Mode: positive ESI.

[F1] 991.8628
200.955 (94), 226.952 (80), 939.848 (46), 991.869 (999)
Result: Reads as siloxane background ion. A better scan would help confirm this. tR 904 s.

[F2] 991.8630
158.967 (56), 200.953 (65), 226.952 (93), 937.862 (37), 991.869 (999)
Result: Reads as siloxane background ion. A better scan would help confirm this. tR 866 s.

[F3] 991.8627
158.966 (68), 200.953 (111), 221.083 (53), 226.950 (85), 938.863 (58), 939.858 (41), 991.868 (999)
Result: Reads as siloxane background ion. A better scan would help confirm this. tR 812 s.

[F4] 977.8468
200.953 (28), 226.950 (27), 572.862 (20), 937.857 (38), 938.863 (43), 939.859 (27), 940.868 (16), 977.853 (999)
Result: Reads as siloxane background ion. A better scan would help confirm this. tR 832 s.

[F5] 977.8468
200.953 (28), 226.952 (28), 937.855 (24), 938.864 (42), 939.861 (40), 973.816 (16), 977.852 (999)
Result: Reads as siloxane background ion. A better scan would help confirm this. tR 801 s.

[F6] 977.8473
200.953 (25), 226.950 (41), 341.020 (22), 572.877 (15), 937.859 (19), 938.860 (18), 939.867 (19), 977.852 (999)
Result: Reads as siloxane background ion. A better scan would help confirm this. tR 837 s.

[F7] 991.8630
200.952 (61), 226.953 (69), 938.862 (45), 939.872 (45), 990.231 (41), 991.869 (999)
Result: Reads as siloxane background ion. A better scan would help confirm this. tR 929 s.

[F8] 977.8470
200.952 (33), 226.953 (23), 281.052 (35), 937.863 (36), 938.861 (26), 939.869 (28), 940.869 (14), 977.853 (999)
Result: Reads as siloxane background ion. A better scan would help confirm this. tR 913 s.

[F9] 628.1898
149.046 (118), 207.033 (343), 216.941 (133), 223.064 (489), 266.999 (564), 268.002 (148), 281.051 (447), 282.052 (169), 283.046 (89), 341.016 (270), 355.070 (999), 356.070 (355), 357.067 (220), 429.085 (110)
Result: No annotation. tR 759 s.

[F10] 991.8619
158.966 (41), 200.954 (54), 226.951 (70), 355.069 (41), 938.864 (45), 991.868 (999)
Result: Reads as siloxane background ion. A better scan would help confirm this. tR 856 s.

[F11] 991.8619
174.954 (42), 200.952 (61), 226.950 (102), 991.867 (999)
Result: Reads as siloxane background ion. A better scan would help confirm this. tR 909 s.

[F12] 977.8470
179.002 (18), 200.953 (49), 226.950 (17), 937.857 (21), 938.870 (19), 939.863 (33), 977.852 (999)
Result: Reads as siloxane background ion. A better scan would help confirm this. tR 851 s.

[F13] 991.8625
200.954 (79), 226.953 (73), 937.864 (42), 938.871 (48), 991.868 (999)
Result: Reads as siloxane background ion. A better scan would help confirm this. tR 894 s.

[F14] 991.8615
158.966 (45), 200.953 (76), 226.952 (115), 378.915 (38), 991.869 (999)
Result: Reads as siloxane background ion. A better scan would help confirm this. tR 872 s.

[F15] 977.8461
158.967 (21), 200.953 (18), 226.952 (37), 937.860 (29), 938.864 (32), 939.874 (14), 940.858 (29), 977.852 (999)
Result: Reads as siloxane background ion. A better scan would help confirm this. tR 841 s.

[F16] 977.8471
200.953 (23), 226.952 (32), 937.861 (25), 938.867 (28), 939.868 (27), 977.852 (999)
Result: Reads as siloxane background ion. A better scan would help confirm this. tR 860 s.

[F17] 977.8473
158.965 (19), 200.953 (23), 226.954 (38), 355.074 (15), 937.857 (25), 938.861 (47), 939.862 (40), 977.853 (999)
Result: Reads as siloxane background ion. A better scan would help confirm this. tR 908 s.

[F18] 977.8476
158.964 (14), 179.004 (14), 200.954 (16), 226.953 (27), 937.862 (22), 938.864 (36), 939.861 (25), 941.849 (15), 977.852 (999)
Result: Reads as siloxane background ion. A better scan would help confirm this. tR 845 s.

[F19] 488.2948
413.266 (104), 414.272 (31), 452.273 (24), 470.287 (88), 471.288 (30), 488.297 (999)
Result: Neutral losses: H2O to 470.287, 2 H2O to 452.273, C2H5NO2 to 413.266. [M+Na]+ of C26H43NO6; probably glycocholic acid, CC(CCC(=O)NCC(=O)O)C1CCC2C3C(O)CC4CC(O)CCC4(C)C3CC(O)C12C or a near isomer. tR 590 s.
Possible structures for C26H43NO6 [M+Na]+ (probability): glycocholic acid, CC(CCC(=O)NCC(=O)O)C1CCC2C3C(O)CC4CC(O)CCC4(C)C3CC(O)C12C: 0.39; CC(CCC(=O)NCC(=O)O)C1CCC2C3CC(O)C4CC(O)CCC4(C)C3CC(O)C12C: 0.11; CC(CCC(=O)NCC(=O)O)C1CCC2C3(O)CCC4CC(O)CCC4(C)C3CC(O)C12C: 0.05; none of these: 0.45

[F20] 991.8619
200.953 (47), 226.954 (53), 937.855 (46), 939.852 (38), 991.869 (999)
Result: Reads as siloxane background ion. A better scan would help confirm this. tR 889 s.

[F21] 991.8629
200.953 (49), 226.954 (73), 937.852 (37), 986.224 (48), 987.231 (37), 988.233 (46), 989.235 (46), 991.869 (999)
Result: Reads as siloxane background ion. A better scan would help confirm this. tR 924 s.

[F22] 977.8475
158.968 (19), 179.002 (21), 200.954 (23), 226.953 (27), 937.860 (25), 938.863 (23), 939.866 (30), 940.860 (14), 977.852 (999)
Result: Reads as siloxane background ion. A better scan would help confirm this. tR 903 s.

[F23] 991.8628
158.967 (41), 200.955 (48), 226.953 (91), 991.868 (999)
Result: Reads as siloxane background ion. A better scan would help confirm this. tR 862 s.

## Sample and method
Source: Streptomyces
Instrument: Bruker maXis ESI Quadrupole TOF
Sample: material: agar culture extract; medium: YPM agar; extract: methanol, solid phase extraction
